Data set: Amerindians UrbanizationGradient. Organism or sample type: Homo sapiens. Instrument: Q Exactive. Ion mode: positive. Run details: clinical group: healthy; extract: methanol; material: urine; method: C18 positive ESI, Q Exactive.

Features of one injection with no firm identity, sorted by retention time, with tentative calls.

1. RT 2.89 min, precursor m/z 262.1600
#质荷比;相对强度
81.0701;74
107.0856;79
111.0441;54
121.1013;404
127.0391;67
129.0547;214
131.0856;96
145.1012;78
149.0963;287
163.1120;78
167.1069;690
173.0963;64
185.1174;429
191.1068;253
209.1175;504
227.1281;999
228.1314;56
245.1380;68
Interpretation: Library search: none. Formula: undetermined. Fragments with one fitting formula: 131.0856 C10H11+, 81.0701 C6H9+.

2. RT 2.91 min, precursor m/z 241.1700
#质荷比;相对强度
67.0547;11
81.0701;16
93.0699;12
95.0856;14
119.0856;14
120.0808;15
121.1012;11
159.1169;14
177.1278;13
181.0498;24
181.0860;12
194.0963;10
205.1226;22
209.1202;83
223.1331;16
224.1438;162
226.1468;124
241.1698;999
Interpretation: Tentatively 3,3',5,5'-Tetramethylbenzidine, Cc1cc(-c2cc(C)c(N)c(C)c2)cc(C)c1N (C16H20N2, [M+H]+). Class: Benzene and substituted derivatives.
Candidates for C16H20N2 [M+H]+, with the chance of each: 3,3',5,5'-Tetramethylbenzidine, Cc1cc(-c2cc(C)c(N)c(C)c2)cc(C)c1N: 56%; 4-(4-amino-2,5-dimethylphenyl)-2,5-dimethylaniline, Cc1cc(-c2cc(C)c(N)cc2C)c(C)cc1N: 3%; not listed: 41%
Annotated peaks: 241.1698 precursor; 226.1468 C15H18N2+•; 224.1438 C16H18N+ loss of NH3; 209.1202 C15H15N+•; 159.1169 C12H15+ loss of C4H6N2; 121.1012 C9H13+; 120.0808 C8H10N+; 119.0856 C9H11+; 95.0856 C7H11+; 93.0699 C7H9+; 81.0701 C6H9+; 67.0547 C5H7+

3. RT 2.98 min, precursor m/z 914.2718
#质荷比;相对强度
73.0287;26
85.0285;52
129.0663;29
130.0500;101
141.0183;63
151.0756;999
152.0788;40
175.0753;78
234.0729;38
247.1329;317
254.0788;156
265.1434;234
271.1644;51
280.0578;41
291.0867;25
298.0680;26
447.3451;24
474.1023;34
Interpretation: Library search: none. Formula: undetermined. Fragments with one fitting formula: 130.0500 C5H8NO3+, 85.0285 C4H5O2+.

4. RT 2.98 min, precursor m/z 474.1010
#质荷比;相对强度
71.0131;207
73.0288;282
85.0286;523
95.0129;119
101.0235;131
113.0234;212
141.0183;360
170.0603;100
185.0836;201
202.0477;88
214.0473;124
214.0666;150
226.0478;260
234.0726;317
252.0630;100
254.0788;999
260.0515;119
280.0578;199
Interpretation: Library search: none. Formula candidates: C20H21NNaO11+ 0.24. Fragments with one fitting formula: 113.0234 C5H5O3+, 101.0235 C4H5O3+, 95.0129 C5H3O2+, 85.0286 C4H5O2+, 73.0288 C3H5O2+, 71.0131 C3H3O2+.

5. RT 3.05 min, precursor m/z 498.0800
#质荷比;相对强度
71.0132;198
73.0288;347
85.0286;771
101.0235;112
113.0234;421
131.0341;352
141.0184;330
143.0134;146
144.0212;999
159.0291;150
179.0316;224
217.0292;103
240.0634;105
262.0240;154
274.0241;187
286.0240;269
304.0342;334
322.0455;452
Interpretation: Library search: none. Formula candidates: C25H17NNaO9+ 0.08. Fragments with one fitting formula: 113.0234 C5H5O3+, 101.0235 C4H5O3+, 85.0286 C4H5O2+, 73.0288 C3H5O2+, 71.0132 C3H3O2+.

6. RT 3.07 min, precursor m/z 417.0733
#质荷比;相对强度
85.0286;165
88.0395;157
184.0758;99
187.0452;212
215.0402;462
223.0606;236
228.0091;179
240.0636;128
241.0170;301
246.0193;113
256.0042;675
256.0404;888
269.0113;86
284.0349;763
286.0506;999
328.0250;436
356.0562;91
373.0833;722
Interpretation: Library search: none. Formula: undetermined. Neutral losses: CO2 to 373.0833. Fragments with one fitting formula: 88.0395 C3H6NO2+, 85.0286 C4H5O2+.

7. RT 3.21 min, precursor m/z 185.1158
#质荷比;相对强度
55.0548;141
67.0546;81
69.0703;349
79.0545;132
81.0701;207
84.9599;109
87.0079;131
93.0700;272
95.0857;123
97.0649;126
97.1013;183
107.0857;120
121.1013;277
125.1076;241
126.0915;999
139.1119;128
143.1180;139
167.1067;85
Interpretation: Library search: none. Formula: undetermined. Fragments with one fitting formula: 143.1180 C7H15N2O+, 139.1119 C9H15O+, 126.0915 C7H12NO+, 125.1076 C7H13N2+, 121.1013 C9H13+, 107.0857 C8H11+, 97.1013 C7H13+, 97.0649 C6H9O+, 95.0857 C7H11+, 93.0700 C7H9+, 87.0079 C3H3O3+, 81.0701 C6H9+, 79.0545 C6H7+, 69.0703 C5H9+, 67.0546 C5H7+, 55.0548 C4H7+.

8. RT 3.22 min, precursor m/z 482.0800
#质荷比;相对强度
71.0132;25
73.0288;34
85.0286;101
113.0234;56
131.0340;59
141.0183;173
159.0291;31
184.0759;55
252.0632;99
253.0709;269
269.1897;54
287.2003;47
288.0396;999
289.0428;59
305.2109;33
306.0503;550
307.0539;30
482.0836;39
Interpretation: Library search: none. Formula candidates: C15H21N3O13P+ 0.18; C17H24NO11S2+ 0.18. Fragments with one fitting formula: 113.0234 C5H5O3+, 85.0286 C4H5O2+.

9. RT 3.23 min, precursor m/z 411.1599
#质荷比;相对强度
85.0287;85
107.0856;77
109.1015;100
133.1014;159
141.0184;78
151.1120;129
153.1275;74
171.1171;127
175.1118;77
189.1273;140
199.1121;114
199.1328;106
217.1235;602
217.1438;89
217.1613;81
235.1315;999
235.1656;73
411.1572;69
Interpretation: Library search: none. Formula: undetermined. Fragments with one fitting formula: 171.1171 C13H15+, 153.1275 C10H17O+, 151.1120 C10H15O+, 133.1014 C10H13+, 109.1015 C8H13+, 107.0856 C8H11+, 85.0287 C4H5O2+.

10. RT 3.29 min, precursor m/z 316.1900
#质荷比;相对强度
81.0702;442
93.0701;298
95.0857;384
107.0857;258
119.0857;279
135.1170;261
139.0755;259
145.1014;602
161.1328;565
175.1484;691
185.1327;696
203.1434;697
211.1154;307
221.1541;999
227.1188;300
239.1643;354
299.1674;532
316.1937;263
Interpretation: Best ion formula, uncertain: C19H26NO3+.
Annotated peaks: 316.1937 precursor; 239.1643 C14H23O3+ loss of C5H3N; 221.1541 C14H21O2+ loss of C5H5NO; 203.1434 C14H19O+; 185.1327 C14H17+; 175.1484 C13H19+; 161.1328 C12H17+; 145.1014 C11H13+; 139.0755 C8H11O2+; 135.1170 C10H15+; 119.0857 C9H11+; 107.0857 C8H11+; 95.0857 C7H11+; 93.0701 C7H9+; 81.0702 C6H9+

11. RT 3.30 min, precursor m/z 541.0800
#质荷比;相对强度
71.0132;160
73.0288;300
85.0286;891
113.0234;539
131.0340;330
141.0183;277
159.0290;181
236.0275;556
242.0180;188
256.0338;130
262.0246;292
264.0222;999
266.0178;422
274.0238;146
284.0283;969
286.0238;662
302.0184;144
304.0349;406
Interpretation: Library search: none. Formula: undetermined. Fragments with one fitting formula: 113.0234 C5H5O3+, 85.0286 C4H5O2+, 73.0288 C3H5O2+, 71.0132 C3H3O2+.

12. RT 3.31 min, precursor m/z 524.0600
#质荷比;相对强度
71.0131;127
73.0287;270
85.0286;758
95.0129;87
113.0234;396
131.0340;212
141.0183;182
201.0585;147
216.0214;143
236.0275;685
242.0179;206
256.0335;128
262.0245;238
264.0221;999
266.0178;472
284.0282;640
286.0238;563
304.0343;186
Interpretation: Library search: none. Formula: undetermined. Fragments with one fitting formula: 113.0234 C5H5O3+, 95.0129 C5H3O2+, 85.0286 C4H5O2+, 73.0287 C3H5O2+, 71.0131 C3H3O2+.

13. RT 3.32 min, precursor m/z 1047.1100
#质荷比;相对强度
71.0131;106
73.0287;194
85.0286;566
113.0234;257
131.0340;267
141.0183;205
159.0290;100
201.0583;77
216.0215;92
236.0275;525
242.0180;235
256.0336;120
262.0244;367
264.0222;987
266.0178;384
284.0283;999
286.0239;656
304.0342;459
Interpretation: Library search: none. Formula: undetermined. Fragments with one fitting formula: 113.0234 C5H5O3+, 85.0286 C4H5O2+, 73.0287 C3H5O2+, 71.0131 C3H3O2+.

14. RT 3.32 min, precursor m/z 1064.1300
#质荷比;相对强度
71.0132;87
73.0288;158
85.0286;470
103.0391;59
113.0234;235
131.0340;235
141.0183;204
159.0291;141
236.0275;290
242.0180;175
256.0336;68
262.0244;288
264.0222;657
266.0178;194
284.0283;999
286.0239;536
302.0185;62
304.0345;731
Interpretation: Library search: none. Formula: undetermined. Fragments with one fitting formula: 113.0234 C5H5O3+, 103.0391 C4H7O3+, 85.0286 C4H5O2+, 73.0288 C3H5O2+, 71.0132 C3H3O2+.

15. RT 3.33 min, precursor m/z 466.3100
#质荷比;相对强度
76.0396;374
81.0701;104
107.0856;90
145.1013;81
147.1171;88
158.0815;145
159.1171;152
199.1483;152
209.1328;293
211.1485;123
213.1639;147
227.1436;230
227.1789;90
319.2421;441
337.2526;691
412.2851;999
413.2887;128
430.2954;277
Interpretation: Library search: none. Formula candidates: C26H45NO4P+ 0.09. Fragments with one fitting formula: 159.1171 C12H15+, 158.0815 C7H12NO3+, 147.1171 C11H15+, 145.1013 C11H13+, 107.0856 C8H11+, 81.0701 C6H9+, 76.0396 C2H6NO2+.

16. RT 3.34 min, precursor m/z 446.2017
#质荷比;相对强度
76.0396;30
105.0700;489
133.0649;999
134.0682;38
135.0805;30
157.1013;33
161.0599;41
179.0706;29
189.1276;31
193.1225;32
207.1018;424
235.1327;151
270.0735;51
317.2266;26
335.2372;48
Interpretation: Best ion formula, uncertain: C20H32NO10+. This scan alone may not settle the call.
Annotated peaks: 235.1327 C14H19O3+; 207.1018 C12H15O3+; 161.0599 C10H9O2+; 133.0649 C9H9O+; 105.0700 C8H9+

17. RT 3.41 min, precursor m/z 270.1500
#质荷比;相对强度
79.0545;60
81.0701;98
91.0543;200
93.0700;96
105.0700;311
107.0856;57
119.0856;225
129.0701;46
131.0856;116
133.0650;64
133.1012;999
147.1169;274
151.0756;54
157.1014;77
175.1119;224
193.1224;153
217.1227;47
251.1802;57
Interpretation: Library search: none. Formula candidates: C17H20NO2+ 0.40. Fragments with one fitting formula: 157.1014 C12H13+, 147.1169 C11H15+, 133.1012 C10H13+, 131.0856 C10H11+, 119.0856 C9H11+, 107.0856 C8H11+, 105.0700 C8H9+, 93.0700 C7H9+, 91.0543 C7H7+, 81.0701 C6H9+, 79.0545 C6H7+.

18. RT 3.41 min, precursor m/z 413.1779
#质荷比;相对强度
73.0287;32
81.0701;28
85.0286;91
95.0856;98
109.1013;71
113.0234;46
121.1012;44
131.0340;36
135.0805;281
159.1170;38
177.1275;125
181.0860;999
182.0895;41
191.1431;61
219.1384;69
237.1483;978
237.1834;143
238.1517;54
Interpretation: Likely formula C18H30O9 ([M+Na]+, ion C18H30NaO9+). This ion alone may not settle the call.
Annotated peaks: 237.1834 C13H26NaO2+; 237.1483 C14H21O3+; 219.1384 C14H19O2+; 191.1431 C13H19O+; 181.0860 C10H13O3+; 177.1275 C12H17O+; 135.0805 C9H11O+; 121.1012 C9H13+; 113.0234 C5H5O3+; 109.1013 C8H13+; 95.0856 C7H11+; 85.0286 C4H5O2+

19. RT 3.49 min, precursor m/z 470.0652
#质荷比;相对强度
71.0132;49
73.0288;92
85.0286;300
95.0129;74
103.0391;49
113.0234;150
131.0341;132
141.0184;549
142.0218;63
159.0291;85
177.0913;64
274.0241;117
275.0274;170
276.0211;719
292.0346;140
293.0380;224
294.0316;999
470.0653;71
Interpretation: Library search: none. Formula: undetermined. Neutral losses: C6H8O6 to 294.0316. Fragments with one fitting formula: 113.0234 C5H5O3+, 95.0129 C5H3O2+, 85.0286 C4H5O2+, 73.0288 C3H5O2+.

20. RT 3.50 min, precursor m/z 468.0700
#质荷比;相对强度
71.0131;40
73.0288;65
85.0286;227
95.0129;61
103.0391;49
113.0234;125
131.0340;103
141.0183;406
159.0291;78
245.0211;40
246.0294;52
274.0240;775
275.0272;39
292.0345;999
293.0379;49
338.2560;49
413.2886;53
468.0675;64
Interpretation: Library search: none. Formula candidates: C20H19ClNO10+ 0.10. Fragments with one fitting formula: 113.0234 C5H5O3+, 95.0129 C5H3O2+, 85.0286 C4H5O2+, 73.0288 C3H5O2+.

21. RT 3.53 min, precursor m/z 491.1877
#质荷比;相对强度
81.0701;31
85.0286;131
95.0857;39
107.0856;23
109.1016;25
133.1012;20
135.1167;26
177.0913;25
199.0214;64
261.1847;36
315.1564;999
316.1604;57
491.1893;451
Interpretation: Likely formula C23H32O10 ([M+Na]+, ion C23H32NaO10+). This ion alone may not settle the call.
Annotated peaks: 491.1893 precursor; 315.1564 C17H24NaO4+; 199.0214 C6H8NaO6+; 85.0286 C4H5O2+

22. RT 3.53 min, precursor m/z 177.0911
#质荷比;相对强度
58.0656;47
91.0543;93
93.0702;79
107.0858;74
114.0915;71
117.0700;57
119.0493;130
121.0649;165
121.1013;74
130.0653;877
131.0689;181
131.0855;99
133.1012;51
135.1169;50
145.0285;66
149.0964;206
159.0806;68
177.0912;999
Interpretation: Ion formula C11H13O2+; adduct and structure open.

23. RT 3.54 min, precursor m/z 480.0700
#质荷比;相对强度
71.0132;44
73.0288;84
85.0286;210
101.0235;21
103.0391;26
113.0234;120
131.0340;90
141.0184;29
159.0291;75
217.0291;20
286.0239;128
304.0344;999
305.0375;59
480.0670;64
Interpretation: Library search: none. Formula candidates: C25H15NNaO8+ 0.41. Fragments with one fitting formula: 113.0234 C5H5O3+, 85.0286 C4H5O2+, 73.0288 C3H5O2+.

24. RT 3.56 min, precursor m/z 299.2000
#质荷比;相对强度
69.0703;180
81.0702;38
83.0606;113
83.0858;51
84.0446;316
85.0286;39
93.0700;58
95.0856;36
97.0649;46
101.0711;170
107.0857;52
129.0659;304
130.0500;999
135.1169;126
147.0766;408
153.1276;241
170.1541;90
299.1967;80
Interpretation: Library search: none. Formula: undetermined. Fragments with one fitting formula: 153.1276 C10H17O+, 135.1169 C10H15+, 107.0857 C8H11+, 93.0700 C7H9+, 84.0446 C4H6NO+, 83.0858 C6H11+, 83.0606 C4H7N2+, 69.0703 C5H9+.

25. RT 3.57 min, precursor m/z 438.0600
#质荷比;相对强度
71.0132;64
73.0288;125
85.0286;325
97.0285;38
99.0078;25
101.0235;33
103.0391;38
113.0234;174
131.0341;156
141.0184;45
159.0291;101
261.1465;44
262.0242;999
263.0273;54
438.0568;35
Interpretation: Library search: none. Formula candidates: C17H16N3O9S+ 0.25; C19H17ClNO9+ 0.18. Fragments with one fitting formula: 113.0234 C5H5O3+, 85.0286 C4H5O2+, 73.0288 C3H5O2+, 71.0132 C3H3O2+.
